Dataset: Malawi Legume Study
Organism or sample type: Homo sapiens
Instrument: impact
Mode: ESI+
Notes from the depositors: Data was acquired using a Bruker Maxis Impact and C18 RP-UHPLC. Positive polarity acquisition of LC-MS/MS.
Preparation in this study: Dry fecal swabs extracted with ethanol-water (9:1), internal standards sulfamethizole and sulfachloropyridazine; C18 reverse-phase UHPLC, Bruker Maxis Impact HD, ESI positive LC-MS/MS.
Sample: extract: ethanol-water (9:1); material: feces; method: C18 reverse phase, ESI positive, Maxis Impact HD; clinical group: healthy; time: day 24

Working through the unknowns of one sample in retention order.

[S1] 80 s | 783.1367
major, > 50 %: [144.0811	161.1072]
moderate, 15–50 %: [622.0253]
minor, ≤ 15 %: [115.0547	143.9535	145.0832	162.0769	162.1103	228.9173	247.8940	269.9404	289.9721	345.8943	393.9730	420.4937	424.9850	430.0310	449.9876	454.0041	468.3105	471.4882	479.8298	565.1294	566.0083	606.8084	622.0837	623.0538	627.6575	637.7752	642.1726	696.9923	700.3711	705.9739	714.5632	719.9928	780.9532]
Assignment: Fragments with one fitting formula: 161.1072 C10H13N2+, 144.0811 C10H10N+. No formula scored well. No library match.

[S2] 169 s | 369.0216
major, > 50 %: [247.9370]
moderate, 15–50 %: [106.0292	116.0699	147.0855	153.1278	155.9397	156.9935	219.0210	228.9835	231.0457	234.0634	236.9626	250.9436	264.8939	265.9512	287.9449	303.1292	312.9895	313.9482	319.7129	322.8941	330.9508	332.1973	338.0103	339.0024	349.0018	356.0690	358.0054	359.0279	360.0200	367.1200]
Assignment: Fragments with one fitting formula: 153.1278 C10H17O+, 116.0699 C5H10NO2+. No formula scored well. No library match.

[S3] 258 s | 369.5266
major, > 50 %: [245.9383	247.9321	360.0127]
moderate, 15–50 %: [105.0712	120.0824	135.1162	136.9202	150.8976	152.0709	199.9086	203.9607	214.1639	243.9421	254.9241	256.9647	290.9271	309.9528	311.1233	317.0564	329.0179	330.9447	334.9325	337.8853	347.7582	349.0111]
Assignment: Reads as inorganic or metal-containing ion. Confidence 0.65.

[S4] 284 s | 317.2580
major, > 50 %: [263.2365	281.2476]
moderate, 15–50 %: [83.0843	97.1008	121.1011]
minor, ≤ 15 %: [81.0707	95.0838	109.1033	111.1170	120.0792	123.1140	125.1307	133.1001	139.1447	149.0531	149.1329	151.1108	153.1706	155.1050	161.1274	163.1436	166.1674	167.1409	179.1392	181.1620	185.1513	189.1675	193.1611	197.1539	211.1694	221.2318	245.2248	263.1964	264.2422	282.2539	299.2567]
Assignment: Fragments with one fitting formula: 149.1329 C11H17+, 121.1011 C9H13+, 111.1170 C8H15+, 97.1008 C7H13+. No formula scored well. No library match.

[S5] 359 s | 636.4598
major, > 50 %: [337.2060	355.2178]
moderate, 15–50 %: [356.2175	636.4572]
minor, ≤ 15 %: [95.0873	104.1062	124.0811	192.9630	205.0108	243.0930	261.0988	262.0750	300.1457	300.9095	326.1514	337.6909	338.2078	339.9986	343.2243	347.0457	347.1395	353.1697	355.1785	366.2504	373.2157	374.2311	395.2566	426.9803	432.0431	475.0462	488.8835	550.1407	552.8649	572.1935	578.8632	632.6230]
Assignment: Best ion formula, uncertain: C33H67NO8P+.
